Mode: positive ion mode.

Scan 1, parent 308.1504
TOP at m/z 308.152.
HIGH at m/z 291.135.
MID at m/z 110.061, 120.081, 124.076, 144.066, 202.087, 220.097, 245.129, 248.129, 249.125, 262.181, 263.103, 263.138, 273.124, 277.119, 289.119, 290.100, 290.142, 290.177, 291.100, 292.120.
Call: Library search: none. No confident formula. Mass differences fit H2O to 290.142, C2H4O2 to 248.129. Elutes at 3.2 min.

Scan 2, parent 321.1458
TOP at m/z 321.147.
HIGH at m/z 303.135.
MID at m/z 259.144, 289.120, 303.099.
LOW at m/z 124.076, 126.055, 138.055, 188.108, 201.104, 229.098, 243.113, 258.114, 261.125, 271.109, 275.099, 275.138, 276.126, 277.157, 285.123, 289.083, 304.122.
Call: C16H21N2O5+; most likely C16H20N2O5 as [M+H]+. No structure assigned. Elutes at 3.5 min.
Peaks:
  321.147 C16H21N2O5+ (precursor)
  304.122 C16H18NO5+ (NH3 lost)
  303.135 C16H19N2O4+ (H2O lost)
  289.120 C15H17N2O4+ (CH4O lost)
  285.123 C16H17N2O3+ (2 H2O lost)
  277.157 C15H21N2O3+ (CO2 lost)
  276.126 C15H18NO4+ (CH3NO lost)
  275.138 C15H19N2O3+ (CH2O2 lost)
  271.109 C15H15N2O3+ (CH6O2 lost)
  261.125 C14H17N2O3+ (C2H4O2 lost)
  259.144 C15H19N2O2+ (CH2O3 lost)
  258.114 C15H16NO3+ (CH5NO2 lost)
  243.113 C14H15N2O2+ (C2H6O3 lost)
  229.098 C13H13N2O2+ (C3H8O3 lost)
  201.104 C12H13N2O+ (C4H8O4 lost)
  188.108 C12H14NO+ (C4H7NO4 lost)
  138.055 C7H8NO2+ (C9H13NO3 lost)
  126.055 C6H8NO2+ (C10H13NO3 lost)
  124.076 C7H10NO+ (C9H11NO4 lost)

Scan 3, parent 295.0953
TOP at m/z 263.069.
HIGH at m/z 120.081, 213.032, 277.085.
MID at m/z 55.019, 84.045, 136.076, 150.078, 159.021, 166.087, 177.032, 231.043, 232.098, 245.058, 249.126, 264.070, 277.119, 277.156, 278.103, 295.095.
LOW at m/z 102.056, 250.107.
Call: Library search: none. Ranked ion formulas (unconfirmed): C13H15N2O6+ (score 0.40, explains 80%). Mass differences fit H2O to 277.085, CH4O to 263.069. Fragments with one fitting formula: 84.045 C4H6NO+, 55.019 C3H3O+. Elutes at 3.5 min.

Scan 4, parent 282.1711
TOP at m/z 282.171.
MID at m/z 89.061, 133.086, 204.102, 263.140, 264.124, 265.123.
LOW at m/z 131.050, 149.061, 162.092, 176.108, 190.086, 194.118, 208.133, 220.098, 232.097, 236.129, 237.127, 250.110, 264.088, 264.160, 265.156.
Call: C15H24NO4+; most likely C15H23NO4 as [M+H]+. No structure assigned. Elutes at 3.5 min.
Peaks:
  282.171 C15H24NO4+ (precursor)
  264.160 C15H22NO3+ (H2O lost)
  236.129 C13H18NO3+ (C2H6O lost)
  220.098 C12H14NO3+ (C3H10O lost)
  208.133 C12H18NO2+ (C3H6O2 lost)
  204.102 C12H14NO2+ (C3H10O2 lost)
  194.118 C11H16NO2+ (C4H8O2 lost)
  176.108 C11H14NO+ (C4H10O3 lost)
  162.092 C10H12NO+ (C5H12O3 lost)
  149.061 C9H9O2+ (C6H15NO2 lost)
  131.050 C9H7O+ (C6H17NO3 lost)

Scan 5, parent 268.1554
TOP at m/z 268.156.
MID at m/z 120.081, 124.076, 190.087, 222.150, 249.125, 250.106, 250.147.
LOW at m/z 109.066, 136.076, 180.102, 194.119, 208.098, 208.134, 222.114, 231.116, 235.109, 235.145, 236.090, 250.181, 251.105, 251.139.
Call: C14H22NO4+; most likely C14H21NO4 as [M+H]+. No structure assigned. Elutes at 3.2 min.
Peaks:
  268.156 C14H22NO4+ (precursor)
  250.147 C14H20NO3+ (H2O lost)
  222.150 C13H20NO2+ (CH2O2 lost)
  222.114 C12H16NO3+ (C2H6O lost)
  208.134 C12H18NO2+ (C2H4O2 lost)
  208.098 C11H14NO3+ (C3H8O lost)
  194.119 C11H16NO2+ (C3H6O2 lost)
  190.087 C11H12NO2+ (C3H10O2 lost)
  180.102 C10H14NO2+ (C4H8O2 lost)
  136.076 C8H10NO+ (C6H12O3 lost)
  124.076 C7H10NO+ (C7H12O3 lost)
  120.081 C8H10N+ (C6H12O4 lost)
  109.066 C7H9O+ (C7H13NO3 lost)

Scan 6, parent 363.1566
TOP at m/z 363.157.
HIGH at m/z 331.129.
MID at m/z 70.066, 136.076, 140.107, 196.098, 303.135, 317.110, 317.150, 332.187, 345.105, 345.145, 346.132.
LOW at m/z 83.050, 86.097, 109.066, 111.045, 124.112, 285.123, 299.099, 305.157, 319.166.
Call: Tentative composition C16H24N2NaO6+. This ion alone may not settle the call. Elutes at 3.6 min.
Peaks:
  363.157 C16H24N2NaO6+ (precursor)
  346.132 C16H21NNaO6+ (NH3 lost)
  345.145 C16H22N2NaO5+ (H2O lost)
  331.129 C15H20N2NaO5+ (CH4O lost)
  319.166 C15H24N2NaO4+ (CO2 lost)
  317.150 C15H22N2NaO4+ (CH2O2 lost)
  317.110 C14H18N2NaO5+ (C2H6O lost)
  196.098 C10H14NO3+ (C6H10NNaO3 lost)
  140.107 C8H14NO+
  136.076 C8H10NO+
  124.112 C8H14N+
  111.045 C6H7O2+
  109.066 C7H9O+
  86.097 C5H12N+
  83.050 C5H7O+
  70.066 C4H8N+

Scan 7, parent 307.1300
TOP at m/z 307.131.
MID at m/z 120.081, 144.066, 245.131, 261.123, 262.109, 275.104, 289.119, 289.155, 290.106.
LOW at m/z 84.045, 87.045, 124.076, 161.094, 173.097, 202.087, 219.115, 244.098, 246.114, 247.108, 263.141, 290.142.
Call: Tentative composition C15H19N2O5+. Elutes at 3.2 min.
Peaks:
  307.131 C15H19N2O5+ (precursor)
  290.106 C15H16NO5+ (NH3 lost)
  289.119 C15H17N2O4+ (H2O lost)
  275.104 C14H15N2O4+ (CH4O lost)
  263.141 C14H19N2O3+ (CO2 lost)
  262.109 C14H16NO4+ (CH3NO lost)
  261.123 C14H17N2O3+ (CH2O2 lost)
  247.108 C13H15N2O3+ (C2H4O2 lost)
  246.114 C14H16NO3+ (CH3NO2 lost)
  245.131 C14H17N2O2+ (CH2O3 lost)
  244.098 C14H14NO3+ (CH5NO2 lost)
  219.115 C12H15N2O2+ (C3H4O3 lost)
  202.087 C12H12NO2+ (C3H7NO3 lost)
  173.097 C12H13O+ (C3H6N2O4 lost)
  161.094 C6H13N2O3+ (C9H6O2 lost)
  144.066 C6H10NO3+ (C9H9NO2 lost)
  124.076 C7H10NO+ (C8H9NO4 lost)
  120.081 C8H10N+ (C7H9NO5 lost)
  87.045 C4H7O2+
  84.045 C4H6NO+

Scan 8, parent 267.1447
TOP at m/z 117.055.
HIGH at m/z 59.050, 89.061.
MID at m/z 120.081, 133.087, 180.103, 248.129, 249.129, 250.108.
LOW at m/z 60.046, 87.045, 103.040, 118.059, 121.086, 204.102, 207.115, 208.097, 222.113, 235.109, 236.092, 250.143, 250.181.
Call: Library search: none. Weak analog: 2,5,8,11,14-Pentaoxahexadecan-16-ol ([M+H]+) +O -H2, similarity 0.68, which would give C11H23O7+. Ranked ion formulas (unconfirmed): C11H23O7+ (score 0.46, explains 67%); C12H19N4O3+ (score 0.08, explains 90%). Fragments with one fitting formula: 89.061 C4H9O2+, 59.050 C3H7O+. Commonly read as 89.061 (polyethylene glycol unit), though other structures fit. Elutes at 3.9 min.

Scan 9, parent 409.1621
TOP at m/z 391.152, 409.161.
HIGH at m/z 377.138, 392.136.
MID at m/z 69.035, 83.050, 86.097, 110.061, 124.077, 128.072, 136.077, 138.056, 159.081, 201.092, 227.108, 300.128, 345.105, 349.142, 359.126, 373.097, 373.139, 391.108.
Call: Tentative composition C19H25N2O8+. This scan alone may not settle the call. Elutes at 3.7 min.
Peaks:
  409.161 C19H25N2O8+ (precursor)
  392.136 C19H22NO8+ (NH3 lost)
  391.152 C19H23N2O7+ (H2O lost)
  377.138 C18H21N2O7+ (CH4O lost)
  373.139 C19H21N2O6+ (2 H2O lost)
  359.126 C18H19N2O6+ (CH6O2 lost)
  349.142 C17H21N2O6+ (C2H4O2 lost)
  227.108 C15H15O2+ (C4H10N2O6 lost)
  201.092 C13H13O2+
  159.081 C11H11O+
  138.056 C7H8NO2+
  136.077 C8H10NO+
  128.072 C6H10NO2+
  124.077 C7H10NO+
  110.061 C6H8NO+
  86.097 C5H12N+
  83.050 C5H7O+
  69.035 C4H5O+

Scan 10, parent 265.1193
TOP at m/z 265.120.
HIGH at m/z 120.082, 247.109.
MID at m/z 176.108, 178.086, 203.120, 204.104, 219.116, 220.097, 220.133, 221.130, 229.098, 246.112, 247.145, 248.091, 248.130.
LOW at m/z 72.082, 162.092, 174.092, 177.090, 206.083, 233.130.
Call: Tentative composition C13H17N2O4+. This scan alone may not settle the call. Elutes at 3.3 min.
Peaks:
  265.120 C13H17N2O4+ (precursor)
  248.091 C13H14NO4+ (NH3 lost)
  247.109 C13H15N2O3+ (H2O lost)
  229.098 C13H13N2O2+ (2 H2O lost)
  221.130 C12H17N2O2+ (CO2 lost)
  220.097 C12H14NO3+ (CH3NO lost)
  219.116 C12H15N2O2+ (CH2O2 lost)
  206.083 C11H12NO3+ (C2H5NO lost)
  204.104 C12H14NO2+ (CH3NO2 lost)
  203.120 C12H15N2O+ (CH2O3 lost)
  178.086 C10H12NO2+ (C3H5NO2 lost)
  177.090 C11H13O2+ (C2H4N2O2 lost)
  176.108 C11H14NO+ (C2H3NO3 lost)
  174.092 C11H12NO+ (C2H5NO3 lost)
  162.092 C10H12NO+ (C3H5NO3 lost)
  120.082 C8H10N+ (C5H7NO4 lost)
  72.082 C4H10N+ (C9H7NO4 lost)

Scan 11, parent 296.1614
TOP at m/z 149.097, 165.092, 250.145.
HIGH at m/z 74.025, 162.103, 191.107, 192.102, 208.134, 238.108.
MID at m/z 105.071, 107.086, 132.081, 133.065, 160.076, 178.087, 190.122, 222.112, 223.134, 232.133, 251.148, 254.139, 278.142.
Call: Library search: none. Ranked ion formulas (unconfirmed): C14H22N3O4+ (score 0.89, explains 97%). The first would be C14H21N3O4 as [M+H]+. Assuming C14H22N3O4+: assigned ions: 254.139 C13H20NO4+, 238.108 C12H16NO4+, 223.134 C13H19O3+, 222.112 C12H16NO3+, 208.134 C12H18NO2+, 192.102 C11H14NO2+, 191.107 C12H15O2+, 190.122 C12H16NO+, 178.087 C10H12NO2+, 165.092 C10H13O2+, 162.103 C9H12N3+, 160.076 C10H10NO+, 149.097 C10H13O+, 133.065 C9H9O+, 132.081 C9H10N+, 107.086 C8H11+, 105.071 C8H9+, 74.025 C2H4NO2+. Elutes at 3.7 min.

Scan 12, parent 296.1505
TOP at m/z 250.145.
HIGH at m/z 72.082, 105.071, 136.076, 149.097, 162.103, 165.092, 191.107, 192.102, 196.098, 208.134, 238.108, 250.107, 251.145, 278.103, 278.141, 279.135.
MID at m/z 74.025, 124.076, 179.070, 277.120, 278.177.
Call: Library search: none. Ranked ion formulas (unconfirmed): C15H22NO5+ (score 0.86, explains 82%). The first would be C15H21NO5 as [M+H]+. Assuming C15H22NO5+: fragment formulas: 278.141 C15H20NO4+, 250.145 C14H20NO3+, 250.107 C13H16NO4+, 238.108 C12H16NO4+, 208.134 C12H18NO2+, 196.098 C10H14NO3+, 192.102 C11H14NO2+, 191.107 C12H15O2+, 179.070 C10H11O3+, 165.092 C10H13O2+, 149.097 C10H13O+, 136.076 C8H10NO+, 124.076 C7H10NO+, 105.071 C8H9+, 74.025 C2H4NO2+, 72.082 C4H10N+. Mass differences fit H2O to 278.141, CH2O2 to 250.145, C2H6O to 250.107. Elutes at 3.8 min.

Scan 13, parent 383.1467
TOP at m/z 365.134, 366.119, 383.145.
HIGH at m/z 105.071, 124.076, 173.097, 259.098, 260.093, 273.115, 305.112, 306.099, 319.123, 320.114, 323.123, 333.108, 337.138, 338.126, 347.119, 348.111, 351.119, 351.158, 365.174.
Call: Tentative composition C20H24NaO6+. This ion alone may not settle the call. Elutes at 3.9 min.

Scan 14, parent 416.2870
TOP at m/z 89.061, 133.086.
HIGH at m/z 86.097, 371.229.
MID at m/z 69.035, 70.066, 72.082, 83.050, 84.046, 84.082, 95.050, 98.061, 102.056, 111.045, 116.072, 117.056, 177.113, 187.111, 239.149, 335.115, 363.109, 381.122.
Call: Tentative composition C18H42NO9+. Elutes at 3.8 min.
Peaks:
  371.229 C16H35O9+ (C2H7N lost)
  239.149 C10H23O6+ (C8H19NO3 lost)
  187.111 C13H15O+
  177.113 C8H17O4+
  117.056 C5H9O3+
  111.045 C6H7O2+
  95.050 C6H7O+
  89.061 C4H9O2+
  83.050 C5H7O+
  69.035 C4H5O+

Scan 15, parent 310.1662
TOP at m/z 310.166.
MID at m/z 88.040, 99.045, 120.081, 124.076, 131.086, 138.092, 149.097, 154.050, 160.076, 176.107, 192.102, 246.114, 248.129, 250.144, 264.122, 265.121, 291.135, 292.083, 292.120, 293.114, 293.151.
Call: Tentative composition C16H24NO5+. Elutes at 3.7 min.
Peaks:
  310.166 C16H24NO5+ (precursor)
  264.122 C14H18NO4+ (C2H6O lost)
  250.144 C14H20NO3+ (C2H4O2 lost)
  248.129 C14H18NO3+ (C2H6O2 lost)
  246.114 C14H16NO3+ (C2H8O2 lost)
  192.102 C11H14NO2+ (C5H10O3 lost)
  176.107 C11H14NO+ (C5H10O4 lost)
  160.076 C10H10NO+ (C6H14O4 lost)
  154.050 C7H8NO3+ (C9H16O2 lost)
  149.097 C10H13O+ (C6H11NO4 lost)
  138.092 C8H12NO+ (C8H12O4 lost)
  131.086 C10H11+ (C6H13NO5 lost)
  124.076 C7H10NO+ (C9H14O4 lost)
  120.081 C8H10N+ (C8H14O5 lost)
  99.045 C5H7O2+
  88.040 C3H6NO2+

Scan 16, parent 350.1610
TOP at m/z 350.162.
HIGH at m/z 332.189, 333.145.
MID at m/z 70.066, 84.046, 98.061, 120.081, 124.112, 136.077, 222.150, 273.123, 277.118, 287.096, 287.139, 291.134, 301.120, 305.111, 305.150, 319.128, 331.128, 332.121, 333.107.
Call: Tentative composition C18H24NO6+. The call may need more than this one scan. Elutes at 3.5 min.

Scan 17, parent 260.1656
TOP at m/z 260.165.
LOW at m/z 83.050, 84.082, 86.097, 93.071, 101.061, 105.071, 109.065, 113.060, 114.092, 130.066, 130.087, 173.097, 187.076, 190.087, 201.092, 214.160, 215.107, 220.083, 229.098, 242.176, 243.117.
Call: C16H22NO2+; most likely C16H21NO2 as [M+H]+. No structure assigned. Elutes at 3.8 min.
Peaks:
  260.165 C16H22NO2+ (precursor)
  215.107 C14H15O2+ (C2H7N lost)
  214.160 C15H20N+ (CH2O2 lost)
  201.092 C13H13O2+ (C3H9N lost)
  190.087 C11H12NO2+ (C5H10 lost)
  187.076 C12H11O2+ (C4H11N lost)
  173.097 C12H13O+ (C4H9NO lost)
  130.087 C6H12NO2+ (C10H10 lost)
  130.066 C9H8N+ (C7H14O2 lost)
  114.092 C6H12NO+ (C10H10O lost)
  113.060 C6H9O2+ (C10H13N lost)
  109.065 C7H9O+ (C9H13NO lost)
  105.071 C8H9+ (C8H13NO2 lost)
  101.061 C5H9O2+ (C11H13N lost)
  93.071 C7H9+ (C9H13NO2 lost)
  86.097 C5H12N+ (C11H10O2 lost)
  84.082 C5H10N+ (C11H12O2 lost)
  83.050 C5H7O+ (C11H15NO lost)

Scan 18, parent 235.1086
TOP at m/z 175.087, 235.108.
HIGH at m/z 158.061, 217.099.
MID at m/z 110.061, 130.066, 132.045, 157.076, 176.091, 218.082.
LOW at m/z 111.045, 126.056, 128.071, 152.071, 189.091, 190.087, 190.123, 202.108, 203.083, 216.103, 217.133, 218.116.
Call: C12H15N2O3+; most likely C12H14N2O3 as [M+H]+. No structure assigned. Elutes at 3.3 min.
Peaks:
  235.108 C12H15N2O3+ (precursor)
  218.082 C12H12NO3+ (NH3 lost)
  217.099 C12H13N2O2+ (H2O lost)
  203.083 C11H11N2O2+ (CH4O lost)
  190.087 C11H12NO2+ (CH3NO lost)
  175.087 C10H11N2O+ (C2H4O2 lost)
  158.061 C10H8NO+ (C2H7NO2 lost)
  157.076 C10H9N2+ (C2H6O3 lost)
  132.045 C8H6NO+ (C4H9NO2 lost)
  130.066 C9H8N+ (C3H7NO3 lost)
  110.061 C6H8NO+ (C6H7NO2 lost)

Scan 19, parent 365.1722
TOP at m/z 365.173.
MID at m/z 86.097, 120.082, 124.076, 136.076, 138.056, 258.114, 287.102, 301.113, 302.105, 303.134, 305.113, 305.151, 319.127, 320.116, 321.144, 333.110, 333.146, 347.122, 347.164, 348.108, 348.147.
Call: Tentative composition C18H25N2O6+. Elutes at 3.7 min.
Peaks:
  365.173 C18H25N2O6+ (precursor)
  348.147 C18H22NO6+ (NH3 lost)
  347.164 C18H23N2O5+ (H2O lost)
  333.146 C17H21N2O5+ (CH4O lost)
  321.144 C16H21N2O5+ (C2H4O lost)
  320.116 C16H18NO6+ (C2H7N lost)
  319.127 C16H19N2O5+ (C2H6O lost)
  305.151 C16H21N2O4+ (C2H4O2 lost)
  305.113 C15H17N2O5+ (C3H8O lost)
  303.134 C16H19N2O4+ (C2H6O2 lost)
  302.105 C16H16NO5+ (C2H9NO lost)
  287.102 C15H15N2O4+ (C3H10O2 lost)
  258.114 C15H16NO3+ (C3H9NO3 lost)
  138.056 C7H8NO2+
  136.076 C8H10NO+
  124.076 C7H10NO+
  120.082 C8H10N+
  86.097 C5H12N+

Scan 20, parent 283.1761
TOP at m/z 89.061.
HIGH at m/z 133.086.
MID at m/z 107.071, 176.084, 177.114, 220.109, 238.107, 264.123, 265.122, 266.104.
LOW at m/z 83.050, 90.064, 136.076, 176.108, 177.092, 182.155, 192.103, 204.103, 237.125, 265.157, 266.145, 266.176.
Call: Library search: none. Ranked ion formulas (unconfirmed): C12H27O7+ (score 0.41, explains 48%). Fragments with one fitting formula: 89.061 C4H9O2+. Commonly read as 89.061 (polyethylene glycol unit), though other structures fit. Elutes at 3.4 min.

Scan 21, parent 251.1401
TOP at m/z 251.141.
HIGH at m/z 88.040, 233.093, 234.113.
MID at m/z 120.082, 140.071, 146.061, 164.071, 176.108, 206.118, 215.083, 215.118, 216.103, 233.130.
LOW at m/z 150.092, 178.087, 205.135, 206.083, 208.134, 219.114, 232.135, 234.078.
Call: The ion is C13H19N2O3+. Elutes at 3.2 min.
Peaks:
  251.141 C13H19N2O3+ (precursor)
  234.113 C13H16NO3+ (NH3 lost)
  233.130 C13H17N2O2+ (H2O lost)
  219.114 C12H15N2O2+ (CH4O lost)
  216.103 C13H14NO2+ (H2O + NH3 lost)
  215.118 C13H15N2O+ (2 H2O lost)
  208.134 C12H18NO2+ (HNCO lost)
  206.118 C12H16NO2+ (CH3NO lost)
  206.083 C11H12NO3+ (C2H7N lost)
  205.135 C12H17N2O+ (CH2O2 lost)
  178.087 C10H12NO2+ (C3H7NO lost)
  176.108 C11H14NO+ (C2H5NO2 lost)
  164.071 C9H10NO2+ (C4H9NO lost)
  150.092 C9H12NO+ (C4H7NO2 lost)
  146.061 C9H8NO+ (C4H11NO2 lost)
  140.071 C7H10NO2+ (C6H9NO lost)
  120.082 C8H10N+ (C5H9NO3 lost)
  88.040 C3H6NO2+ (C10H13NO lost)

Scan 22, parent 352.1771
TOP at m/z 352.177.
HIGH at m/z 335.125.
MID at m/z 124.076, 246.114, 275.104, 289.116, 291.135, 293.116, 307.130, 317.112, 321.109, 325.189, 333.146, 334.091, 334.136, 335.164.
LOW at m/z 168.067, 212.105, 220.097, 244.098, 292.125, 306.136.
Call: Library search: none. No confident formula. Mass differences fit C2H6O to 306.136. Elutes at 3.3 min.

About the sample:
Listed for the study as a whole: Synechococcus, environmental samples
MS platform: Q Exactive
Method: Pos mode, MS2
Study: Dissolved organic matter and algal extract Interlab Study 2021
Keywords: Marine water, Phytoplankton
Accession: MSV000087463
